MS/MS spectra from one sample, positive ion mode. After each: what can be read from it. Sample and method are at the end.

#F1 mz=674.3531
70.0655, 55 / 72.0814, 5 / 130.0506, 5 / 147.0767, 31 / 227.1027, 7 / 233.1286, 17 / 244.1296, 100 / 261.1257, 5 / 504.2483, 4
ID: [M+H]+ of C32H47N7O9; a weak lead is CC(N)C(=O)NC(C(=O)N1CCCC1C(=O)NC(Cc1ccc(O)cc1)C(=O)N1CCCC1C(=O)NC(CCC(N)=O)C(=O)O)C(C)C or something close to it. Class: Carboxylic acids and derivatives. It comes off at 4.1 min.
Peak assignments: 70.0655 C4H8N+ | 72.0814 C4H10N+ | 130.0506 C5H8NO3+ | 147.0767 C5H11N2O3+ | 227.1027 C10H15N2O4+ | 233.1286 C13H17N2O2+ | 244.1296 C10H18N3O4+ | 504.2483 C29H34N3O5+
Ranked candidates for C32H47N7O9 [M+H]+: 37% CC(N)C(=O)NC(C(=O)N1CCCC1C(=O)NC(Cc1ccc(O)cc1)C(=O)N1CCCC1C(=O)NC(CCC(N)=O)C(=O)O)C(C)C | 63% not listed

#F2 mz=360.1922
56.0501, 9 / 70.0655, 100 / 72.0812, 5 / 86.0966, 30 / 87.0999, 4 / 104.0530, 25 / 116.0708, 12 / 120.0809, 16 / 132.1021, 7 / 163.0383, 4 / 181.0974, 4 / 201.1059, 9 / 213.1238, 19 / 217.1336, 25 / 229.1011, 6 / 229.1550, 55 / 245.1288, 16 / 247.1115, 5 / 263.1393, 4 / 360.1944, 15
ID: [M+H]+ of C19H25N3O4; a weak lead is Phe-Pro-Pro, NC(Cc1ccccc1)C(=O)N1CCCC1C(=O)N1CCCC1C(=O)O or something close to it. Class: Polypeptides. This scan alone may not settle the call. It comes off at 4.1 min.
Peak assignments: 56.0501 C3H6N+ | 70.0655 C4H8N+ | 72.0812 C4H10N+ | 86.0966 C5H12N+ | 116.0708 C5H10NO2+ | 120.0809 C8H10N+ | 132.1021 C6H14NO2+ | 163.0383 C9H7O3+ | 181.0974 C9H13N2O2+ | 213.1238 C10H17N2O3+ | 217.1336 C13H17N2O+ | 229.1011 C18H13+ | 229.1550 C11H21N2O3+ | 245.1288 C14H17N2O2+ | 247.1115 C18H15O+ | 263.1393 C14H19N2O3+ | 360.1944 C19H26N3O4+ (precursor)
Ranked candidates for C19H25N3O4 [M+H]+: 65% Phe-Pro-Pro, NC(Cc1ccccc1)C(=O)N1CCCC1C(=O)N1CCCC1C(=O)O | 35% not listed

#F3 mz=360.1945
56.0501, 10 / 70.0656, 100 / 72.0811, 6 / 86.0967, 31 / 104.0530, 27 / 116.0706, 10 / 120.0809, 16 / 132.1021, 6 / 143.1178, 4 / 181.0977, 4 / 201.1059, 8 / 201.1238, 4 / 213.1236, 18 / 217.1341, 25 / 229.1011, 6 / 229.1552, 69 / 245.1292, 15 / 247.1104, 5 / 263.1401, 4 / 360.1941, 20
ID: Likely formula C16H29N3O4S ([M+H]+, ion C16H30N3O4S+). It comes off at 4.1 min.
Peak assignments: 56.0501 C3H6N+ | 70.0656 C4H8N+ | 72.0811 C4H10N+ | 86.0967 C5H12N+ | 104.0530 C4H10NS+ | 116.0706 C5H10NO2+ | 120.0809 C8H10N+ | 132.1021 C6H14NO2+ | 143.1178 C7H15N2O+ | 181.0977 C9H13N2O2+ | 201.1059 C9H17N2OS+ | 201.1238 C9H17N2O3+ | 213.1236 C10H17N2O3+ | 217.1341 C13H17N2O+ | 229.1011 C10H17N2O2S+ | 229.1552 C11H21N2O3+ | 245.1292 C14H17N2O2+ | 263.1401 C14H19N2O3+ | 360.1941 C16H30N3O4S+ (precursor)
Ranked candidates for C16H29N3O4S [M+H]+: 20% Met-Pro-Leu, CSCCC(N)C(=O)N1CCCC1C(=O)NC(CC(C)C)C(=O)O | 17% Met-Pro-Ile, CCC(C)C(NC(=O)C1CCCN1C(=O)C(N)CCSC)C(=O)O | 63% not listed

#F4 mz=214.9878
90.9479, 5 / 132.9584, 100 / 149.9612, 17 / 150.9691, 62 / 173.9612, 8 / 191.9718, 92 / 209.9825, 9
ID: Reads as inorganic or metal-containing ion. It comes off at 4.2 min.

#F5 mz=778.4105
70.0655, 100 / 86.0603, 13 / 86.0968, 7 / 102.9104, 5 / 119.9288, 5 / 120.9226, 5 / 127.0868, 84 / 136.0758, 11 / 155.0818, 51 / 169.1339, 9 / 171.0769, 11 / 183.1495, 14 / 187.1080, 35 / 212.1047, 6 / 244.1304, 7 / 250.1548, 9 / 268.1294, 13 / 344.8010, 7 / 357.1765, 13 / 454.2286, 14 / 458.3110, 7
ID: Likely formula C35H55N9O11 ([M+H]+, ion C35H56N9O11+). Class: Polypeptides. It comes off at 4.2 min.
Peak assignments: 70.0655 C4H8N+ | 86.0603 C4H8NO+ | 86.0968 C5H12N+ | 127.0868 C6H11N2O+ | 136.0758 C8H10NO+ | 155.0818 C7H11N2O2+ | 169.1339 C9H17N2O+ | 171.0769 C7H11N2O3+ | 183.1495 C10H19N2O+ | 187.1080 C8H15N2O3+ | 250.1548 C13H20N3O2+ | 268.1294 C12H18N3O4+ | 458.3110 C24H44NO7+
Ranked candidates for C35H55N9O11 [M+H]+: 11% CC(C)CC(NC(=O)C1CCCN1C(=O)CN)C(=O)NCC(=O)N1CCCC1C(=O)N1CC(O)CC1C(=O)NCC(=O)N1CCCC1C(=O)NC(C)C(=O)O (in silico) | 89% not listed

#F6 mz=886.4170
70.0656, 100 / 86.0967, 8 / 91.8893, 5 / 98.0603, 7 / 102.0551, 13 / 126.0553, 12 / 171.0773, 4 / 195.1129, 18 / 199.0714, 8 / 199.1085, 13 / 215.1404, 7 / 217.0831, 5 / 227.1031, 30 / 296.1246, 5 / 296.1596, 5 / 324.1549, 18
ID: Small ions: 126.0553 C6H8NO2+, 102.0551 C4H8NO2+, 98.0603 C5H8NO+, 86.0967 C5H12N+, 70.0656 C4H8N+. Commonly read as 70.0656 (proline immonium), though other structures fit. It comes off at 4.3 min.

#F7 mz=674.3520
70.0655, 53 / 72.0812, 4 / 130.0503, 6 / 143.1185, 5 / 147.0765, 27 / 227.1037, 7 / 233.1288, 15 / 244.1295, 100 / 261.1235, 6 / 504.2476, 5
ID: [M+H]+ of C32H47N7O9; a weak lead is CC(N)C(=O)NC(C(=O)N1CCCC1C(=O)NC(Cc1ccc(O)cc1)C(=O)N1CCCC1C(=O)NC(CCC(N)=O)C(=O)O)C(C)C or something close to it. Class: Carboxylic acids and derivatives. It comes off at 4.3 min.
Peak assignments: 70.0655 C4H8N+ | 72.0812 C4H10N+ | 130.0503 C5H8NO3+ | 143.1185 C7H15N2O+ | 147.0765 C5H11N2O3+ | 233.1288 C13H17N2O2+ | 244.1295 C10H18N3O4+ | 261.1235 C14H17N2O3+
Ranked candidates for C32H47N7O9 [M+H]+: 37% CC(N)C(=O)NC(C(=O)N1CCCC1C(=O)NC(Cc1ccc(O)cc1)C(=O)N1CCCC1C(=O)NC(CCC(N)=O)C(=O)O)C(C)C | 63% not listed

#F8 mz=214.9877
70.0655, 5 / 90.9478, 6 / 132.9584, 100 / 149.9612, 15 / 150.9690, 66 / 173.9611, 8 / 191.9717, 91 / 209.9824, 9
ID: Reads as inorganic or metal-containing ion. It comes off at 4.3 min.

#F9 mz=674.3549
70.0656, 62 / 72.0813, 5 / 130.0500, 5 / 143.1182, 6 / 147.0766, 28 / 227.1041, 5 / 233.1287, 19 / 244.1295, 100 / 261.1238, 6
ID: [M+H]+ of C32H47N7O9; a weak lead is CC(N)C(=O)NC(C(=O)N1CCCC1C(=O)NC(Cc1ccc(O)cc1)C(=O)N1CCCC1C(=O)NC(CCC(N)=O)C(=O)O)C(C)C or something close to it. Class: Carboxylic acids and derivatives. It comes off at 4.3 min.
Peak assignments: 70.0656 C4H8N+ | 72.0813 C4H10N+ | 130.0500 C5H8NO3+ | 143.1182 C7H15N2O+ | 147.0766 C5H11N2O3+ | 227.1041 C11H11N6+ | 233.1287 C13H17N2O2+ | 244.1295 C10H18N3O4+ | 261.1238 C14H17N2O3+
Ranked candidates for C32H47N7O9 [M+H]+: 37% CC(N)C(=O)NC(C(=O)N1CCCC1C(=O)NC(Cc1ccc(O)cc1)C(=O)N1CCCC1C(=O)NC(CCC(N)=O)C(=O)O)C(C)C | 63% not listed

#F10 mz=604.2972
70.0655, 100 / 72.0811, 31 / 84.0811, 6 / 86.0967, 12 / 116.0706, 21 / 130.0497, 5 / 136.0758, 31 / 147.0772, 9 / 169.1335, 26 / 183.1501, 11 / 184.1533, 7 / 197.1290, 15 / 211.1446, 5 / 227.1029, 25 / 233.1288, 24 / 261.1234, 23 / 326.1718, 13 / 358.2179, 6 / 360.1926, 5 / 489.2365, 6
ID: [M+H]+ of C29H41N5O9; a weak lead is beta-casochemotide-1, CC(C)C(NC(=O)C1CCCN1C(=O)C(N)Cc1ccc(O)cc1)C(=O)NC(CCC(=O)O)C(=O)N1CCCC1C(=O)O or something close to it. Class: Polypeptides. It comes off at 4.3 min.
Peak assignments: 70.0655 C4H8N+ | 72.0811 C4H10N+ | 84.0811 C5H10N+ | 86.0967 C5H12N+ | 116.0706 C5H10NO2+ | 130.0497 C5H8NO3+ | 136.0758 C8H10NO+ | 147.0772 C5H11N2O3+ | 169.1335 C9H17N2O+ | 183.1501 C10H19N2O+ | 197.1290 C10H17N2O2+ | 211.1446 C11H19N2O2+ | 227.1029 C10H15N2O4+ | 233.1288 C13H17N2O2+ | 261.1234 C14H17N2O3+ | 326.1718 C15H24N3O5+ | 360.1926 C19H26N3O4+
Ranked candidates for C29H41N5O9 [M+H]+: 49% beta-casochemotide-1, CC(C)C(NC(=O)C1CCCN1C(=O)C(N)Cc1ccc(O)cc1)C(=O)NC(CCC(=O)O)C(=O)N1CCCC1C(=O)O | 51% not listed

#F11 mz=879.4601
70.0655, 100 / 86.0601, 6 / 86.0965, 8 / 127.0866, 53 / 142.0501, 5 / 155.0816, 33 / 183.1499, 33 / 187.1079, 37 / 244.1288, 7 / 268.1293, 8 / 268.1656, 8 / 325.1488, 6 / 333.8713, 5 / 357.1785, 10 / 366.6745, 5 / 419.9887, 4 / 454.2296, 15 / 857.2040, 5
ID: Tentative composition C39H63N10O13+. It comes off at 4.3 min.
Peak assignments: 70.0655 C4H8N+ | 86.0601 C4H8NO+ | 86.0965 C5H12N+ | 127.0866 C6H11N2O+ | 142.0501 C6H8NO3+ | 155.0816 C7H11N2O2+ | 183.1499 C10H19N2O+ | 187.1079 C8H15N2O3+ | 244.1288 C10H18N3O4+ | 268.1293 C12H18N3O4+ | 268.1656 C13H22N3O3+

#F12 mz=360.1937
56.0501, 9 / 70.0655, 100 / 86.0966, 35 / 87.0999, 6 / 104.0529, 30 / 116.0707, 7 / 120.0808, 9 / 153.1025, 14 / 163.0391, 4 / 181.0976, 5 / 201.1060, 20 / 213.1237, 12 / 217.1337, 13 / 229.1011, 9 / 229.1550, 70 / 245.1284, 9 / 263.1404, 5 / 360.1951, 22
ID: Likely formula C16H29N3O4S ([M+H]+, ion C16H30N3O4S+). It comes off at 4.4 min.
Peak assignments: 56.0501 C3H6N+ | 70.0655 C4H8N+ | 86.0966 C5H12N+ | 104.0529 C4H10NS+ | 116.0707 C5H10NO2+ | 120.0808 C8H10N+ | 153.1025 C8H13N2O+ | 163.0391 C9H7O3+ | 181.0976 C9H13N2O2+ | 201.1060 C9H17N2OS+ | 213.1237 C10H17N2O3+ | 217.1337 C13H17N2O+ | 229.1011 C10H17N2O2S+ | 229.1550 C11H21N2O3+ | 245.1284 C14H17N2O2+ | 360.1951 C16H30N3O4S+ (precursor)
Ranked candidates for C16H29N3O4S [M+H]+: 20% Met-Pro-Leu, CSCCC(N)C(=O)N1CCCC1C(=O)NC(CC(C)C)C(=O)O | 17% Met-Pro-Ile, CCC(C)C(NC(=O)C1CCCN1C(=O)C(N)CCSC)C(=O)O | 63% not listed

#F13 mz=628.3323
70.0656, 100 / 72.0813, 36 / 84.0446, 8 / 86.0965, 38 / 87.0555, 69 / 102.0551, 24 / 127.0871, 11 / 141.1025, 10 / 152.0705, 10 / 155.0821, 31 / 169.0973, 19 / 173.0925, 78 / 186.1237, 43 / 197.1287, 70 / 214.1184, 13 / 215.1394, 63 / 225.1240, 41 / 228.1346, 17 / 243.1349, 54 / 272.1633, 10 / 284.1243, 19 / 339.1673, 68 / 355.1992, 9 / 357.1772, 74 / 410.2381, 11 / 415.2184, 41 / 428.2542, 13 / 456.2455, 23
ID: Tentative composition C27H46N7O10+. This scan alone may not settle the call. It comes off at 4.4 min.
Peak assignments: 70.0656 C4H8N+ | 72.0813 C4H10N+ | 84.0446 C4H6NO+ | 86.0965 C5H12N+ | 87.0555 C3H7N2O+ | 102.0551 C4H8NO2+ | 127.0871 C6H11N2O+ | 141.1025 C7H13N2O+ | 152.0705 C8H10NO2+ | 155.0821 C7H11N2O2+ | 169.0973 C8H13N2O2+ | 173.0925 C7H13N2O3+ | 186.1237 C8H16N3O2+ | 197.1287 C10H17N2O2+ | 214.1184 C9H16N3O3+ | 215.1394 C10H19N2O3+ | 225.1240 C11H17N2O3+ | 228.1346 C10H18N3O3+ | 272.1633 C15H20N4O+• | 284.1243 C12H18N3O5+ | 339.1673 C15H23N4O5+ | 410.2381 C18H36NO9+ | 415.2184 C18H31N4O7+ | 428.2542 C24H34N3O4+ | 456.2455 C20H34N5O7+

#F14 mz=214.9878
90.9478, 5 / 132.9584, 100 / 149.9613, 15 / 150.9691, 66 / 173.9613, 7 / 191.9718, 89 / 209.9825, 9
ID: Reads as inorganic or metal-containing ion. It comes off at 4.4 min.

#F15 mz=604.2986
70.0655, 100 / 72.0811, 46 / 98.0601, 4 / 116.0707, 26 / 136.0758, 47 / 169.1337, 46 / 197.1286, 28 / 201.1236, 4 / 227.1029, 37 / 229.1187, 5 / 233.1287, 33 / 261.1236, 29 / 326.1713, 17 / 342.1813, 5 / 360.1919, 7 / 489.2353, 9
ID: [M+H]+ of C29H41N5O9; a weak lead is beta-casochemotide-1, CC(C)C(NC(=O)C1CCCN1C(=O)C(N)Cc1ccc(O)cc1)C(=O)NC(CCC(=O)O)C(=O)N1CCCC1C(=O)O or something close to it. Class: Polypeptides. It comes off at 4.4 min.
Peak assignments: 70.0655 C4H8N+ | 72.0811 C4H10N+ | 98.0601 C5H8NO+ | 116.0707 C5H10NO2+ | 136.0758 C8H10NO+ | 169.1337 C9H17N2O+ | 197.1286 C10H17N2O2+ | 201.1236 C9H17N2O3+ | 227.1029 C10H15N2O4+ | 229.1187 C10H17N2O4+ | 233.1287 C13H17N2O2+ | 261.1236 C14H17N2O3+ | 326.1713 C15H24N3O5+ | 342.1813 C19H24N3O3+ | 360.1919 C19H26N3O4+ | 489.2353 C24H33N4O7+
Ranked candidates for C29H41N5O9 [M+H]+: 50% beta-casochemotide-1, CC(C)C(NC(=O)C1CCCN1C(=O)C(N)Cc1ccc(O)cc1)C(=O)NC(CCC(=O)O)C(=O)N1CCCC1C(=O)O | 50% not listed

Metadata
Source given for the study: 818|Bacteroides thetaiotaomicron
Instrument: Q Exactive
Preparation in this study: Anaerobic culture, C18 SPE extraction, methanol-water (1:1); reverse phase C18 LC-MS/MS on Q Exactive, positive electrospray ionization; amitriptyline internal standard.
Time: 0 h
Extract: C18 SPE, methanol-water (1:1)
Medium: PSB
Treatment: Burger extract
Method: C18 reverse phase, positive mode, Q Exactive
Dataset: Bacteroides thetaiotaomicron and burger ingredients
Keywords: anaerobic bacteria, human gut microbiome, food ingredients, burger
